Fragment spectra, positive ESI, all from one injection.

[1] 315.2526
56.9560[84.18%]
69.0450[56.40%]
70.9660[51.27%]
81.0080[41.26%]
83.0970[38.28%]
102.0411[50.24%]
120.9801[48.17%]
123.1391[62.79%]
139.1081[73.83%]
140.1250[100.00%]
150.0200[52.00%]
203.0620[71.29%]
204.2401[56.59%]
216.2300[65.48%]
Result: Not annotated. RT = 44.7 min

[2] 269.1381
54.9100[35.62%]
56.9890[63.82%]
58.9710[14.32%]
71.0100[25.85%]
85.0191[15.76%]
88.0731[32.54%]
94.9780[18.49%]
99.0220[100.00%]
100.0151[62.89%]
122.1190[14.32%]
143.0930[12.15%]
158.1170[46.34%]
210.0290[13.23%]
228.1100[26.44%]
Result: Unassigned. RT = 44.7 min

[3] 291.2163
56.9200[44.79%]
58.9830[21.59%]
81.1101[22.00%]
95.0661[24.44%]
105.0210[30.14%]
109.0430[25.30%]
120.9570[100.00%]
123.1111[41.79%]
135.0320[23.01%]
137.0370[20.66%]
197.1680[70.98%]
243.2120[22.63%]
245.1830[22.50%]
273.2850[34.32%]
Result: Precursor loses CH4S to 243.2120. RT = 44.7 min

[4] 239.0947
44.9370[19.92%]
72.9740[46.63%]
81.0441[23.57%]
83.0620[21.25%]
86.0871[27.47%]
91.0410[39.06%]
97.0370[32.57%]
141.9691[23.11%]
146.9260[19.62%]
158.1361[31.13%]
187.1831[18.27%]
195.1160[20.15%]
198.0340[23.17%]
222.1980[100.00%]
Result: No confident match or formula. RT = 44.7 min

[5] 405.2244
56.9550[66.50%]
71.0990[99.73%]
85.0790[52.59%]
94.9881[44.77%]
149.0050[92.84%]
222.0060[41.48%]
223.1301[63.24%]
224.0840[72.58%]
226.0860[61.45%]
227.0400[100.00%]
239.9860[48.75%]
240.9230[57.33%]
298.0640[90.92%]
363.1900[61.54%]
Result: No confident match or formula. RT = 44.7 min

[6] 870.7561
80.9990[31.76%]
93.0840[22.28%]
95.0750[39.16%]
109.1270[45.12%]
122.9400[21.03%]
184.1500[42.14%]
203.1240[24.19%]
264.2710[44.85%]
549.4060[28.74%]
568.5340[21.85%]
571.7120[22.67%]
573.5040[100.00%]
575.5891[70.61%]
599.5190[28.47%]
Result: Ion formula probably C55H100NO6+. A better scan would help confirm this. Much of the strong signal is not assigned to this ion. RT = 44.8 min

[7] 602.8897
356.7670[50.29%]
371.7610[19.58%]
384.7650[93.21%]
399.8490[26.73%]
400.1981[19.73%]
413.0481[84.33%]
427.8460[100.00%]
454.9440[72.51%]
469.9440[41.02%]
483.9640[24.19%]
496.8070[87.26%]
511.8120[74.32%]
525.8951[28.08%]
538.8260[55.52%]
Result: Likely inorganic or metal-containing ion. RT = 44.8 min

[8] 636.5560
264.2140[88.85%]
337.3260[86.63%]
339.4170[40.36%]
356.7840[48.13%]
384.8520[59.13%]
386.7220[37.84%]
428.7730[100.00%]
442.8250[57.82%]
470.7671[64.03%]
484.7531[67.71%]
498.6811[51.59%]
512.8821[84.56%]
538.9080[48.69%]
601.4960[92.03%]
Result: Likely inorganic or metal-containing ion. RT = 44.8 min

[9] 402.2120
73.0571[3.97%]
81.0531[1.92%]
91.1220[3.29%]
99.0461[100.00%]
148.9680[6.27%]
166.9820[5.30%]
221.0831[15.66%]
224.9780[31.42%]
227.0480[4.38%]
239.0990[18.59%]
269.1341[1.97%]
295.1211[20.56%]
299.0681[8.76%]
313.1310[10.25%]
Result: Likely siloxane background ion. A better scan would help confirm this. RT = 44.8 min

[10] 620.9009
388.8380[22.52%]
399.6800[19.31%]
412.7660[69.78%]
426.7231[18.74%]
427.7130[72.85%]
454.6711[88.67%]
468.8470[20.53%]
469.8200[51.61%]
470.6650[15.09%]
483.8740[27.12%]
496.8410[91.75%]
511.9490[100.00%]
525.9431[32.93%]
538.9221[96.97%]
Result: Likely inorganic or metal-containing ion. RT = 44.8 min

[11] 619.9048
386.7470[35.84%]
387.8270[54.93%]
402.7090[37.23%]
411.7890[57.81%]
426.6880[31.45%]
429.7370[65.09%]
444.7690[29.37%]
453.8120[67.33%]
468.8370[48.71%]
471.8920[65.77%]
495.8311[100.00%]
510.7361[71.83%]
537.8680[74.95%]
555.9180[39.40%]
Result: Likely inorganic or metal-containing ion. RT = 44.8 min

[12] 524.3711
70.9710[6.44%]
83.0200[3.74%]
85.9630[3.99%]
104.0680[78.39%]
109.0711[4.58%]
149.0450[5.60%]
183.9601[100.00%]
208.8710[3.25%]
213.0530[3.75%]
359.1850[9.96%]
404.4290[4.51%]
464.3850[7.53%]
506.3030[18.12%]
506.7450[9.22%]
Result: Ion formula probably C26H55NO7P+. RT = 44.8 min

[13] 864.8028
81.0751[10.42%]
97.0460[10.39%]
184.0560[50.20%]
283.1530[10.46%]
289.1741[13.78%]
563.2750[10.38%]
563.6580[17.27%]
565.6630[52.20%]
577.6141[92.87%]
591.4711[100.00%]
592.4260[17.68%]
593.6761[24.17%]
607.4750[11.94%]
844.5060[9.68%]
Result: Ion formula probably C54H106NO6+. Much of the strong signal is not assigned to this ion. RT = 44.8 min

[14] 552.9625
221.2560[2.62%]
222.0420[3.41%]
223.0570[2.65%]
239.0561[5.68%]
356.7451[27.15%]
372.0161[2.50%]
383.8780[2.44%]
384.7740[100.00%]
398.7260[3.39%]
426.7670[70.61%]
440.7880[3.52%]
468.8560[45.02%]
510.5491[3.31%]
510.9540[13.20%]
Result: Likely inorganic or metal-containing ion. RT = 44.8 min

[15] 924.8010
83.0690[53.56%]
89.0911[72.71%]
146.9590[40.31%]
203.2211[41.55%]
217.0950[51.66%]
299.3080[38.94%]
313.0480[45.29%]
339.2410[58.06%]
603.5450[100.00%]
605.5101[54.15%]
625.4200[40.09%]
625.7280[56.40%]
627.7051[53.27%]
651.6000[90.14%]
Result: The ion is C59H106NO6+. RT = 44.8 min

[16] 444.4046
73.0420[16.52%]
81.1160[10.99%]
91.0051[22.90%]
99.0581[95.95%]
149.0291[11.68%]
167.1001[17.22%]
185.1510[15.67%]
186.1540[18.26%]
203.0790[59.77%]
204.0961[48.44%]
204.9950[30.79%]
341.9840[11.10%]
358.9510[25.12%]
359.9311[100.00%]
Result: The ion is C26H54NO4+. A better scan would help confirm this. Much of the strong signal is not assigned to this ion. RT = 44.8 min

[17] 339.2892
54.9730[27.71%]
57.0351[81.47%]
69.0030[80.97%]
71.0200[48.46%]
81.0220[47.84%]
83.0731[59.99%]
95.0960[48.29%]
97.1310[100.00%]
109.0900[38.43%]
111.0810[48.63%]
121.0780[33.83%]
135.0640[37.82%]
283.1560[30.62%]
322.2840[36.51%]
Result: No annotation. RT = 44.8 min

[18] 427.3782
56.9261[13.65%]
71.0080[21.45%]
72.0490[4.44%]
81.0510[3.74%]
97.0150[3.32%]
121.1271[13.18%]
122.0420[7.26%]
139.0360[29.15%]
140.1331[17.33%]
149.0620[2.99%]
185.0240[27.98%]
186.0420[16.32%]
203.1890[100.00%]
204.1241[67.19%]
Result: The ion is C26H51O4+. A better scan would help confirm this. Much of the strong signal is not assigned to this ion. RT = 44.8 min

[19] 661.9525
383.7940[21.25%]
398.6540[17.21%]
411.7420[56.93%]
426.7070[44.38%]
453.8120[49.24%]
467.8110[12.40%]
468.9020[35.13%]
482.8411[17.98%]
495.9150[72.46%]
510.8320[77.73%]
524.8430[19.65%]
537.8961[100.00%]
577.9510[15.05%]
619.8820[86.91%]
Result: Likely inorganic or metal-containing ion. RT = 44.8 min

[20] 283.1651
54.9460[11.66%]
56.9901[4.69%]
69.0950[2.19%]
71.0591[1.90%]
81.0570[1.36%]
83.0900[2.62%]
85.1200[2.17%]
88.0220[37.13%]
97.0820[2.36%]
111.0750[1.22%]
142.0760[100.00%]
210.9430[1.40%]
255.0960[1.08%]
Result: Ion formula probably C14H23N2O4+. A better scan would help confirm this. Much of the strong signal is not assigned to this ion. RT = 44.8 min

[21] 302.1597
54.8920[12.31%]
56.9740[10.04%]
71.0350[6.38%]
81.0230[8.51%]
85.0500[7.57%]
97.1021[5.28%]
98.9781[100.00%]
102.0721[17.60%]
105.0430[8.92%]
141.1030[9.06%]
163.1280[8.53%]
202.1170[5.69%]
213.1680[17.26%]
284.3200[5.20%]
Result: The ion is C14H24NO6+. A better scan would help confirm this. Much of the strong signal is not assigned to this ion. RT = 44.8 min

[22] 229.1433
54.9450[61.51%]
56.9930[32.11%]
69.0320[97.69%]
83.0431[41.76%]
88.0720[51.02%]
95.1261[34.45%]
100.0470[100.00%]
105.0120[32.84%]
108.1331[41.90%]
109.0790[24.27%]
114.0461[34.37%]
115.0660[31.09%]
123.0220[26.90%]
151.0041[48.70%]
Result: Ion formula probably C12H21O4+. Another ion of the same compound would help confirm this. Much of the strong signal is not assigned to this ion. RT = 44.8 min

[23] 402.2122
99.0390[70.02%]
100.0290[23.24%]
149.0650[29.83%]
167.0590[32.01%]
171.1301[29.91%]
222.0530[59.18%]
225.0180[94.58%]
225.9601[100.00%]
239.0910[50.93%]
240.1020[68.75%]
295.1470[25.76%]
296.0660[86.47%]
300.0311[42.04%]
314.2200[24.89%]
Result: Likely siloxane background ion. A better scan would help confirm this. RT = 44.8 min

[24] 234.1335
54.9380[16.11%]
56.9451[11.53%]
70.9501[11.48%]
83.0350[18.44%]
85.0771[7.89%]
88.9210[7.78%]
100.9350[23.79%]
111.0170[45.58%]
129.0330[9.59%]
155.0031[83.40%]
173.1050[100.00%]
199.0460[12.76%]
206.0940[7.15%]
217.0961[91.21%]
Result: Ion formula probably C10H20NO5+. RT = 44.8 min

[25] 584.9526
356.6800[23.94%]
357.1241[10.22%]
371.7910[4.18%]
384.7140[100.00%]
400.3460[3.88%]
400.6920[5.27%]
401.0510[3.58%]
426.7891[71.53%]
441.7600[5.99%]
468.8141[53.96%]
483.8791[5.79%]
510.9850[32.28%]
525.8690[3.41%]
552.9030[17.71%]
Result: Likely inorganic or metal-containing ion. RT = 44.8 min

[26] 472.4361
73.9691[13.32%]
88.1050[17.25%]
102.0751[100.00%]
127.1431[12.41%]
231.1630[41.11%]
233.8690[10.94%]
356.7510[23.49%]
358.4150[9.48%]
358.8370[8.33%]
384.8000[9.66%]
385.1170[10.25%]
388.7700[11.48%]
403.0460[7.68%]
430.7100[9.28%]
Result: Ion formula probably C28H58NO4+. RT = 44.8 min

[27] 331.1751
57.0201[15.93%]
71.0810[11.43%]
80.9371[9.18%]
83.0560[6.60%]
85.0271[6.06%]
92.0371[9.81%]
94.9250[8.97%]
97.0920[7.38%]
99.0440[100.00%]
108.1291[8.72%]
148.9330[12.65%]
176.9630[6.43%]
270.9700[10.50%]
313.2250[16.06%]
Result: Ion formula probably C16H27O7+. RT = 44.8 min

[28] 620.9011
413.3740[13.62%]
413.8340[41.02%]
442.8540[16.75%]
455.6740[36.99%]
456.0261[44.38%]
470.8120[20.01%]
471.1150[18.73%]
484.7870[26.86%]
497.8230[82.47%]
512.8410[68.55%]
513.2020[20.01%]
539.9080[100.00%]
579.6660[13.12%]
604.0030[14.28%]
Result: Likely inorganic or metal-containing ion. RT = 44.8 min

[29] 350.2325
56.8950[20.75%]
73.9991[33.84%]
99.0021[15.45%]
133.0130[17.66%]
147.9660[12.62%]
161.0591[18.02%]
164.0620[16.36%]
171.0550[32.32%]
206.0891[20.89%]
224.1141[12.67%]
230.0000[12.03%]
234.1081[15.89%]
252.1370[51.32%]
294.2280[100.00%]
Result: Ion formula probably C20H32NO4+. Much of the strong signal is not assigned to this ion. RT = 44.8 min

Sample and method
Organism or sample type: Homo sapiens
MS platform: Orbitrap Eclipse
Preparation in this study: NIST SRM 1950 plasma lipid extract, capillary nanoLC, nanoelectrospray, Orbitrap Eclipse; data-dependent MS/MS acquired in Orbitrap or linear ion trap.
Method: MS/MS in quadrupole linear ion trap
Material: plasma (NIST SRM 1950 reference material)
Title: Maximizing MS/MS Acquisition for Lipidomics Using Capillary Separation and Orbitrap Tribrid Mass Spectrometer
